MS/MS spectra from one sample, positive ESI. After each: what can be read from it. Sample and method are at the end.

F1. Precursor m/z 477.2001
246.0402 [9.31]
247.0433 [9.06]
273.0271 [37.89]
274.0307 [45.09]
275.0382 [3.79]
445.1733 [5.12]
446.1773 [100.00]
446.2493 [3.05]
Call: Ion formula C25H30N2NaO6+; adduct and structure open. This ion alone may not settle the call. Retention time: 9.9 min.

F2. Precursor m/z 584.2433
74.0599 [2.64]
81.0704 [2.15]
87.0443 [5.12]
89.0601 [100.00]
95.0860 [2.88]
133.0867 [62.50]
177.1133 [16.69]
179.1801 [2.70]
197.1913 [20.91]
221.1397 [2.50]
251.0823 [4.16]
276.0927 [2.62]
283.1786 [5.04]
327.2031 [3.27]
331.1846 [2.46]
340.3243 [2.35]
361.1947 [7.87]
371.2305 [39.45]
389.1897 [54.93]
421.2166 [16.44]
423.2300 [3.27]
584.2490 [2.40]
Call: Fragments with one fitting formula: 89.0601 C4H9O2+, 87.0443 C4H7O2+. Often a marker: 89.0601 (polyethylene glycol unit); isomers are possible. No confident formula. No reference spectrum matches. Retention time: 10.0 min.

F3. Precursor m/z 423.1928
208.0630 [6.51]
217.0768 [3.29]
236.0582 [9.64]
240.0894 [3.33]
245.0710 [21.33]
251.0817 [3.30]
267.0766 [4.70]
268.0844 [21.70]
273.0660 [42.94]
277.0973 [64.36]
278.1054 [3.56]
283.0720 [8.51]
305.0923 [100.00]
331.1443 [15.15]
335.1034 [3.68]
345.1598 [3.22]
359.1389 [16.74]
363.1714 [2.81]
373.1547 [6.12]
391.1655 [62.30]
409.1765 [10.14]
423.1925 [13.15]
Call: Precursor loses CH4O to 391.1655. Formula candidates: C24H27N2O5+ (score 0.12, explains 89%). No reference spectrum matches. Retention time: 10.0 min.

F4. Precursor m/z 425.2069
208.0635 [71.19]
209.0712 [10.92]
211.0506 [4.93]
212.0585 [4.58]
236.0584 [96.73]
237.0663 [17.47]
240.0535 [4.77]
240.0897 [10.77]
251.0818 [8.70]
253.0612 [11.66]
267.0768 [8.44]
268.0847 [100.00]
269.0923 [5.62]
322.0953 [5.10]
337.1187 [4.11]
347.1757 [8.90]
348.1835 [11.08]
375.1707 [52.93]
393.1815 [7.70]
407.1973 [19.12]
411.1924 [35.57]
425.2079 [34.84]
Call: Tentatively COC(=O)c1cccc2nc3c(C(O)C(CCCC(C)C)C(=O)OC)cccc3nc12 or a related isomer (C24H28N2O5, [M+H]+). Class: Diazanaphthalenes. Retention time: 10.0 min.
Annotated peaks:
m/z 425.2079 C24H29N2O5+ (precursor)
m/z 411.1924 C23H27N2O5+ loss of CH2
m/z 407.1973 C24H27N2O4+ loss of H2O
m/z 393.1815 C23H25N2O4+ loss of CH4O
m/z 375.1707 C23H23N2O3+ loss of CH6O2
m/z 348.1835 C22H24N2O2+•
m/z 347.1757 C22H23N2O2+ loss of C2H6O3
m/z 337.1187 C19H17N2O4+ loss of C5H12O
m/z 269.0923 C15H13N2O3+
m/z 268.0847 C15H12N2O3+•
m/z 267.0768 C15H11N2O3+
m/z 253.0612 C14H9N2O3+
m/z 251.0818 C15H11N2O2+
m/z 240.0897 C14H12N2O2+•
m/z 237.0663 C14H9N2O2+
m/z 236.0584 C14H8N2O2+•
m/z 211.0506 C12H7N2O2+
m/z 209.0712 C13H9N2O+
m/z 208.0635 C13H8N2O+•
Ranked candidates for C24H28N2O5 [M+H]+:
11% COC(=O)c1cccc2nc3c(C(O)C(CCCC(C)C)C(=O)OC)cccc3nc12
89% other

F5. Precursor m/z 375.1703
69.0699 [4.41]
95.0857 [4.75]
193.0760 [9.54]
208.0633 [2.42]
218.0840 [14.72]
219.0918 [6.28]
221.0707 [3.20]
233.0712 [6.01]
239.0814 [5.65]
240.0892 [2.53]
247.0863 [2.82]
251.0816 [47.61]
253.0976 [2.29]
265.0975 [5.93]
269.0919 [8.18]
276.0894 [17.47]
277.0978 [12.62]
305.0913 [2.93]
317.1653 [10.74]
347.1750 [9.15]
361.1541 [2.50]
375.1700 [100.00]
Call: Tentative composition C23H23N2O3+. Retention time: 10.0 min.
Annotated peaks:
m/z 375.1700 C23H23N2O3+ (precursor)
m/z 361.1541 C22H21N2O3+ loss of CH2
m/z 347.1750 C22H23N2O2+ loss of CO
m/z 317.1653 C21H21N2O+ loss of C2H2O2
m/z 305.0913 C18H13N2O3+ loss of C5H10
m/z 277.0978 C17H13N2O2+ loss of C6H10O
m/z 276.0894 C17H12N2O2+•
m/z 269.0919 C15H13N2O3+
m/z 265.0975 C16H13N2O2+
m/z 253.0976 C15H13N2O2+
m/z 251.0816 C15H11N2O2+
m/z 247.0863 C16H11N2O+
m/z 239.0814 C14H11N2O2+
m/z 233.0712 C15H9N2O+
m/z 221.0707 C14H9N2O+
m/z 219.0918 C15H11N2+
m/z 218.0840 C15H10N2+•
m/z 193.0760 C13H9N2+
m/z 95.0857 C7H11+
m/z 69.0699 C5H9+

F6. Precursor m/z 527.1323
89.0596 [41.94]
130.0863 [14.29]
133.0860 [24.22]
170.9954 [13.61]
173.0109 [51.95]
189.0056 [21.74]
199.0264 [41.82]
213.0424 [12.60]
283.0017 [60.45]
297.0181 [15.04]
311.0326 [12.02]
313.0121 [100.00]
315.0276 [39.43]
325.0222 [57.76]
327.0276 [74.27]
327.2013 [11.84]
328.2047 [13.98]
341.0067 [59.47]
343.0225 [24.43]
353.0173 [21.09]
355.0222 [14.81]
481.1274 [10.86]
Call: Precursor loses CH2O2 to 481.1274. Fragments with one fitting formula: 133.0860 C6H13O3+, 130.0863 C6H12NO2+, 89.0596 C4H9O2+. Often a marker: 133.0860 (polyethylene glycol unit), 89.0596 (polyethylene glycol unit); isomers are possible. Formula candidates: C22H27N2O11S+ (score 0.10, explains 97%). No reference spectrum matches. Retention time: 10.0 min.

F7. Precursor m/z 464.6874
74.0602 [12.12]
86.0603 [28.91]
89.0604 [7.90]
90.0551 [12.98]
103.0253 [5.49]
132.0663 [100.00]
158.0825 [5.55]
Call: Fragments with one fitting formula: 90.0551 C3H8NO2+, 86.0603 C4H8NO+, 74.0602 C3H8NO+. No confident formula. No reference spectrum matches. Retention time: 10.1 min.

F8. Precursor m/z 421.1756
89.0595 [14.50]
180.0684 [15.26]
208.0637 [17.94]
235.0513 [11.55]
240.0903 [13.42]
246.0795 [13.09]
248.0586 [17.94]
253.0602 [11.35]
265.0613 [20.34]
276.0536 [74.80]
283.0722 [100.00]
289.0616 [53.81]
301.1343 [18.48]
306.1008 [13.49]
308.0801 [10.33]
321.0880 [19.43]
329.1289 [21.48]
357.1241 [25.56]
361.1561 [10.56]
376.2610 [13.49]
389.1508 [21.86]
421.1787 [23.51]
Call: Fragments with one fitting formula: 89.0595 C4H9O2+. Formula candidates: C24H25N2O5+ (score 0.28, explains 85%). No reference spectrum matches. Retention time: 10.1 min.

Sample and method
Species: Amycolatopsis japonicum
MS platform: Orbitrap ID-X
Preparation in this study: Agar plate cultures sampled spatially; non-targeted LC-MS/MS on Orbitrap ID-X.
Sample: genotype: EDDS gene deletion mutant; setting: agar plate
Study: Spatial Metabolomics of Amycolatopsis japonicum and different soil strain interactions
